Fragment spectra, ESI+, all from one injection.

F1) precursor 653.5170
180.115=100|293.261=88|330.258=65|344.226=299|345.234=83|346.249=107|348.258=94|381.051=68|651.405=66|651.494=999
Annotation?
Ranked ion formulas (unconfirmed): C34H73N2O7S+ (70% of fragment height); C37H69N2O7+ (66% of fragment height). Retention time: 13.7 min.

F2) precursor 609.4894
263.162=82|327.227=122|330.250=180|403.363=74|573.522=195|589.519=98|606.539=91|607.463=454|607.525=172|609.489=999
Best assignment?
Best ion formula, uncertain: C38H66NaO4+. Another ion of the same compound would help confirm this. Retention time: 13.7 min.

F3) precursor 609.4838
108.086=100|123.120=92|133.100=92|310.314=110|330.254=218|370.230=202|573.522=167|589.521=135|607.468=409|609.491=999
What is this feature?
Best ion formula, uncertain: C38H66NaO4+. Another ion of the same compound would help confirm this. Retention time: 13.7 min.

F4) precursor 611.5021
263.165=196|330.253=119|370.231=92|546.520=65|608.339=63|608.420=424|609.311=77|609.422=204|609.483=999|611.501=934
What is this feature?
Best ion formula, uncertain: C40H67O4+. This scan alone may not settle the call. Retention time: 13.7 min.

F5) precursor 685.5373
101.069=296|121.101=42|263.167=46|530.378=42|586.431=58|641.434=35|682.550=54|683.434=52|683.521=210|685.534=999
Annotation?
Low-mass fragments fit 121.101 C9H13+. Retention time: 13.8 min.

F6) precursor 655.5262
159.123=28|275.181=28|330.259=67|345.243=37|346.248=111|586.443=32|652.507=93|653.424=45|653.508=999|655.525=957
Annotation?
Reads as inorganic or metal-containing ion. This scan alone may not settle the call. Retention time: 13.8 min.

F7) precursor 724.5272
93.068=139|145.104=145|203.185=257|361.272=999 (C23H37O3+)|362.276=226|583.505=182 (C39H67O3+)|584.514=158 (C35H71NO3P+)|666.475=244|666.512=198|724.523=925 (precursor)
Best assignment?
C41H75NO7P+; most likely C41H74NO7P as [M+H]+. No structure assigned. Likely class: Glycerophospholipids. Retention time: 13.8 min.

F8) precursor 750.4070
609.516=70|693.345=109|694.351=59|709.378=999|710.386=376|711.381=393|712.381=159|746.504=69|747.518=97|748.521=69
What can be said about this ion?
Ranked ion formulas (unconfirmed): C47H60NO3S2+ (79% of fragment height). Retention time: 13.8 min.

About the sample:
Organism or sample type: Mus musculus
Instrument: maXis
Health: obese no IgA
Extract: ethanol-water (9:1)
Time: 11 months
Genotype: Iga knockout
Treatment: high-fat diet
Method: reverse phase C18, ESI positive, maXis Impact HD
Antibiotics: none
Strain: C57Bl/6
Material: feces
Study: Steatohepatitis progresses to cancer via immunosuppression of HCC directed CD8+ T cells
